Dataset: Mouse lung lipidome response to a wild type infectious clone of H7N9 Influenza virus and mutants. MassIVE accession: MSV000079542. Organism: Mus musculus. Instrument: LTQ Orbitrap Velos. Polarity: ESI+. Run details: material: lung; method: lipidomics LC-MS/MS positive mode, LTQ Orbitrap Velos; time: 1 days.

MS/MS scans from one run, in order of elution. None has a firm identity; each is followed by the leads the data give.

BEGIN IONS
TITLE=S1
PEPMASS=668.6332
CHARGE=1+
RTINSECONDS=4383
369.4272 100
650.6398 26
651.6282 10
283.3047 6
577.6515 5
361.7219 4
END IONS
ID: Tentative composition C45H82NO2+. A better scan would help confirm this. Some main peaks are unassigned, so the spectrum may be mixed.

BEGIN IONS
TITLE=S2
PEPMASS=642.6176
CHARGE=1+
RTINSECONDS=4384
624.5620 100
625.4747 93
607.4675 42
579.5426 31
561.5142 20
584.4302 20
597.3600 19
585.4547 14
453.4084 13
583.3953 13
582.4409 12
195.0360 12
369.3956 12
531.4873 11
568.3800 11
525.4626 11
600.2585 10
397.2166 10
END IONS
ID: The ion is C43H80NO2+. A better scan would help confirm this.

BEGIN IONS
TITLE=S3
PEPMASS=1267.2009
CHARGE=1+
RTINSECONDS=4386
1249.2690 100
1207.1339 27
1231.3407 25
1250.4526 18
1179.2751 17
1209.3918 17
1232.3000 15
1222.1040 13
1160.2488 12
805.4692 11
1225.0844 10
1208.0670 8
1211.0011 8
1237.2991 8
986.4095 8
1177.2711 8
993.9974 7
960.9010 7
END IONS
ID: Tentative composition C86H156NO4+. Another ion of the same compound would help confirm this.

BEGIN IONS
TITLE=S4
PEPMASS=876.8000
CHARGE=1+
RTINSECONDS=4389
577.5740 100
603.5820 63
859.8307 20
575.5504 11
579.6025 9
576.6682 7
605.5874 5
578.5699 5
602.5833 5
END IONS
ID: The ion is C55H106NO6+. A better scan would help confirm this.

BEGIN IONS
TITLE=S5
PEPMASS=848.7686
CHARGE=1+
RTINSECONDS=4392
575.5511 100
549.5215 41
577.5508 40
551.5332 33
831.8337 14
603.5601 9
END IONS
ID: The ion is C53H102NO6+. A better scan would help confirm this.

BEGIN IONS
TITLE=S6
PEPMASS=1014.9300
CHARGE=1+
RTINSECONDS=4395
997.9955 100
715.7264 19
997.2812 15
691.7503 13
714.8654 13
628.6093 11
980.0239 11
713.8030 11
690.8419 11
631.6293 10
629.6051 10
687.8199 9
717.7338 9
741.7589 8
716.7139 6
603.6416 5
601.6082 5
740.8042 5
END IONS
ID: Tentative composition C65H122NO6+. What was isolated is the M+2 isotope of that ion.

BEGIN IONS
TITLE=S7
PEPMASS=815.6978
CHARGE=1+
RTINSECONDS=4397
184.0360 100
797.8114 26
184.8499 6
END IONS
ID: Tentative composition C47H96N2O6P+. A better scan would help confirm this.
Peaks:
- 184.0360 = C4H11NO5P+

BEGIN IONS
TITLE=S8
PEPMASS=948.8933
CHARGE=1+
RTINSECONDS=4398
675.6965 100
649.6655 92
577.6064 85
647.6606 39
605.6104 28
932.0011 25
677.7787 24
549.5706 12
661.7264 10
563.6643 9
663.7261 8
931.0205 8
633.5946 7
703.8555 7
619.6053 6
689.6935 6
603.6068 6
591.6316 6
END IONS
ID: Tentative composition C60H118NO6+.

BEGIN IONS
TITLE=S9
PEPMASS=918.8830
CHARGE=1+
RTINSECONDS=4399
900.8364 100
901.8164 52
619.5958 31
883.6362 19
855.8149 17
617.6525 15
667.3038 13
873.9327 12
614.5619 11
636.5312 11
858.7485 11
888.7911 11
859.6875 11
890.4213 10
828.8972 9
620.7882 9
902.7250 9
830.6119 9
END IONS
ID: Tentative composition C59H116NO5+.

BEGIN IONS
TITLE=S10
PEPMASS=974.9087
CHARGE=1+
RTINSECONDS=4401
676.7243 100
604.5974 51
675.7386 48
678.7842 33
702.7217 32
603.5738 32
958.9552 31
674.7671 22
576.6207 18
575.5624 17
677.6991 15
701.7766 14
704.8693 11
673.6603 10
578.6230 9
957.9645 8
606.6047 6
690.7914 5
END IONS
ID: Tentative composition C62H120NO6+.

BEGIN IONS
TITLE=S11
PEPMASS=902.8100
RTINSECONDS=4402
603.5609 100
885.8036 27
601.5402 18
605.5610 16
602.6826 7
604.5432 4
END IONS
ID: Tentative composition C57H108NO6+.
Peaks:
- 601.5402 = C36H73O6+
- 603.5609 = C39H73NO3+•

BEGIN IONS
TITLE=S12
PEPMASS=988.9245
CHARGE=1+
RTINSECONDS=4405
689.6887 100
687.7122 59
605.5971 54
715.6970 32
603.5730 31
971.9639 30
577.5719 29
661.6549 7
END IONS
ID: Tentative composition C63H122NO6+.

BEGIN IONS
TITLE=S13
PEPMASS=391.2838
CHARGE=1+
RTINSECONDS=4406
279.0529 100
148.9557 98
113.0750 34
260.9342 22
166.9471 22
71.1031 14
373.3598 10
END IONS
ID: Tentative composition C24H39O4+. A better scan would help confirm this. Some main peaks are unassigned, so the spectrum may be mixed.

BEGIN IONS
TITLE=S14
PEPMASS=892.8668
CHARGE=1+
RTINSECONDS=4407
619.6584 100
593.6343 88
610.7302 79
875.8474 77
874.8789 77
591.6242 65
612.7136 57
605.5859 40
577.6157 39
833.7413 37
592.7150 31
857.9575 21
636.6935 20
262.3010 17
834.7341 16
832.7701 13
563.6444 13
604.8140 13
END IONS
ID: Tentative composition C57H114NO5+.

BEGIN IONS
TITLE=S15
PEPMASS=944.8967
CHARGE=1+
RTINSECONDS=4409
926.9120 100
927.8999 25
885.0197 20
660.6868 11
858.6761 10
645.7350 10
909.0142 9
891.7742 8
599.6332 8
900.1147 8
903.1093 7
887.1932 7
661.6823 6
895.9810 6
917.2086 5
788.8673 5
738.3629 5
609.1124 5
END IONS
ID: Tentative composition C61H118NO5+. A better scan would help confirm this.

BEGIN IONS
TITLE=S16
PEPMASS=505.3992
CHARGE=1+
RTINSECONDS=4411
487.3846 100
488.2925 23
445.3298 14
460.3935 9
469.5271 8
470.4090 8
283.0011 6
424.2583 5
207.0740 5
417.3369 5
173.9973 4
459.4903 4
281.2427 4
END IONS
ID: Tentative composition C30H53N2O4+.

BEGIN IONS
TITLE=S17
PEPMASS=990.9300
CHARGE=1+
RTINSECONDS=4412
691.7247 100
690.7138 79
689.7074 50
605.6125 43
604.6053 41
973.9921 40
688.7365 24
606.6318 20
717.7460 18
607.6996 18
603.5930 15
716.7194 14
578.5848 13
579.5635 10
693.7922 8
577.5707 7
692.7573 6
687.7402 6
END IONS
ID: Tentative composition C63H122NO6+. What was isolated is the M+2 isotope of that ion.

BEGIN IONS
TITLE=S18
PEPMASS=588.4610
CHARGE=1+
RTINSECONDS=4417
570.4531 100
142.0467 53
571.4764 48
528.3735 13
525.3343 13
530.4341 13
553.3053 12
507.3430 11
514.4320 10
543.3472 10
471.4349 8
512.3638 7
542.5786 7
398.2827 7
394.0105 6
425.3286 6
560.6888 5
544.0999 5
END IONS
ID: Tentative composition C36H62NO5+.

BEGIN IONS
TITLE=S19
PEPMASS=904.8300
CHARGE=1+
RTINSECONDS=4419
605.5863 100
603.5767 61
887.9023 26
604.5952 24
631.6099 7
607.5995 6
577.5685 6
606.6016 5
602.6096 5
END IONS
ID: Tentative composition C57H110NO6+.

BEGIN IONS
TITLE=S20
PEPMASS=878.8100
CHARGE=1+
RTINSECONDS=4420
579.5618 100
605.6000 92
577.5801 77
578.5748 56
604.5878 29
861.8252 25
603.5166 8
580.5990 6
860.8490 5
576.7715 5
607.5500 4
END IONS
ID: Tentative composition C55H106NO6+. What was isolated is the M+2 isotope of that ion.

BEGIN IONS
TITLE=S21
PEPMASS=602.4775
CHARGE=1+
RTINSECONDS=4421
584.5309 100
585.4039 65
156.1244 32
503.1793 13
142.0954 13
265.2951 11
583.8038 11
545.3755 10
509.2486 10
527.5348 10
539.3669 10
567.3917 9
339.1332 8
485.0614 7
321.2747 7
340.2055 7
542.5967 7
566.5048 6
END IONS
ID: Tentative composition C37H64NO5+. A better scan would help confirm this.

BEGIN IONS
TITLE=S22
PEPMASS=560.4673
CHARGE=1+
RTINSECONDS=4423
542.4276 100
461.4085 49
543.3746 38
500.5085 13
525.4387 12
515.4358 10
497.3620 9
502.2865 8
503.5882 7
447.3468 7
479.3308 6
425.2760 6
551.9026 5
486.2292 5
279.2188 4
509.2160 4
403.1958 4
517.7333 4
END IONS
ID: The ion is C35H62NO4+. A better scan would help confirm this.

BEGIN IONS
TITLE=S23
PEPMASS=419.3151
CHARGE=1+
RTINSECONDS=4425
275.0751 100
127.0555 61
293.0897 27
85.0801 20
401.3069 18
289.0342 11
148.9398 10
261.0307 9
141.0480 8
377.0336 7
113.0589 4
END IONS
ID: Tentative composition C26H43O4+. Some main peaks are unassigned, so the spectrum may be mixed.

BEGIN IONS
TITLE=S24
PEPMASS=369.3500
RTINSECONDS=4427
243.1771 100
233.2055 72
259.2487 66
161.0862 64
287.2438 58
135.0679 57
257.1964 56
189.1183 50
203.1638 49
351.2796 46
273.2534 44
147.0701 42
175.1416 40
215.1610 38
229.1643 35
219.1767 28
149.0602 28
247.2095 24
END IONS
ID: Tentative composition C27H45+. A better scan would help confirm this. Some main peaks are unassigned, so the spectrum may be mixed.

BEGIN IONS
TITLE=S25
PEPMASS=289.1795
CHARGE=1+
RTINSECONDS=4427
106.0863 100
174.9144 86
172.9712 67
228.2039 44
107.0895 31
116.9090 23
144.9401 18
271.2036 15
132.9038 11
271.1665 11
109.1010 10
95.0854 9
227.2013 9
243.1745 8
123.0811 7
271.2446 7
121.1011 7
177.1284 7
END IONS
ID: Tentative composition C18H25O3+. This spectrum alone may not be enough to confirm it. Some main peaks are unassigned, so the spectrum may be mixed.
